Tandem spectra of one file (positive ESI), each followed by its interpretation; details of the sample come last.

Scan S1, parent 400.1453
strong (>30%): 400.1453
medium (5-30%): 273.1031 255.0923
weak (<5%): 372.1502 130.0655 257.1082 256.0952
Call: Mass differences fit CO to 372.1502. Low-mass fragments fit 130.0655 C9H8N+. Commonly read as 130.0655 (indole methylene), though other structures fit. Candidate ion formulas, none certain: C27H18N3O+ (score 0.24, explains 90%). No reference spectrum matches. Observed at 9.9 min.

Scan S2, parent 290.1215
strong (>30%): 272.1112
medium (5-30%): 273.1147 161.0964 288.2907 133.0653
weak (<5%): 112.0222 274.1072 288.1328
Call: Tentative composition C16H20NO2S+. This ion alone may not settle the call. Confidence 0.72. Observed at 9.9 min.
Peak assignments: m/z 272.1112 C16H18NOS+ loss of H2O; m/z 161.0964 C11H13O+; m/z 133.0653 C9H9O+; m/z 112.0222 C5H6NS+

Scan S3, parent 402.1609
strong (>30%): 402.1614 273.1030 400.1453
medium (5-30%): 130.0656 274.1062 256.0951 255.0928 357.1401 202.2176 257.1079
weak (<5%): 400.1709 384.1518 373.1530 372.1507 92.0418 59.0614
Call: Low-mass fragments fit 130.0656 C9H8N+. Commonly read as 130.0656 (indole methylene), though other structures fit. Candidate ion formulas, none certain: C27H20N3O+ (score 0.25, explains 61%). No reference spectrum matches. Observed at 9.9 min.

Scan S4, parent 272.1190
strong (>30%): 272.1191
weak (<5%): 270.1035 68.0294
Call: Tentative composition C18H14N3+. Observed at 10.0 min.

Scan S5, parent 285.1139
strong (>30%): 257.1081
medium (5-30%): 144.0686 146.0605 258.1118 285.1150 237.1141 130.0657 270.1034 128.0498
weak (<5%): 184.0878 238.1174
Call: Tentative composition C18H13N4+. Observed at 9.9 min.

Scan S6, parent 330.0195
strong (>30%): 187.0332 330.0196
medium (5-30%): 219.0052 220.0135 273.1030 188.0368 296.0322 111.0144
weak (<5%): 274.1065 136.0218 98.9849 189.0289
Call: Tentative composition C15H12N3S3+. Confidence 0.66. Observed at 10.0 min.
Peak assignments: m/z 330.0196 C15H12N3S3+ precursor; m/z 296.0322 C15H10N3S2+ loss of H2S; m/z 220.0135 C10H8N2S2+•; m/z 219.0052 C10H7N2S2+; m/z 187.0332 C10H7N2S+

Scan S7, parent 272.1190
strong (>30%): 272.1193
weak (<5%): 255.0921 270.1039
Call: C18H14N3+; most likely C18H13N3 as [M+H]+. No structure assigned. Confidence 0.93. Observed at 9.9 min.
Peak assignments: m/z 272.1193 C18H14N3+ precursor; m/z 255.0921 C18H11N2+ loss of NH3
Possible structures for C18H13N3 [M+H]+ (probability): N-pyridin-3-ylacridin-9-amine, c1cncc(Nc2c3ccccc3nc3ccccc23)c1 (0.04); c1ccc2c(c1)CCc1c-2[nH]c2nc3ccccc3nc12 (0.04); c1ccc2c(c1)Nc1cccc3c1N2c1ccccc1N3 (0.04); something else (0.88)

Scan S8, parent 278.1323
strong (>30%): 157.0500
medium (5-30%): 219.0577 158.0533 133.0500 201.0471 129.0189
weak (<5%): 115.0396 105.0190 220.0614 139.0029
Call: Likely Triethyl citrate, CCOC(=O)CC(O)(CC(=O)OCC)C(=O)OCC (C12H20O7, [M+H]+). What was isolated is the M+1 isotope of that ion. Confidence 0.80. Observed at 10.0 min.

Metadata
Organism: Homo sapiens
MS platform: Q Exactive
Material: cultured cells
Data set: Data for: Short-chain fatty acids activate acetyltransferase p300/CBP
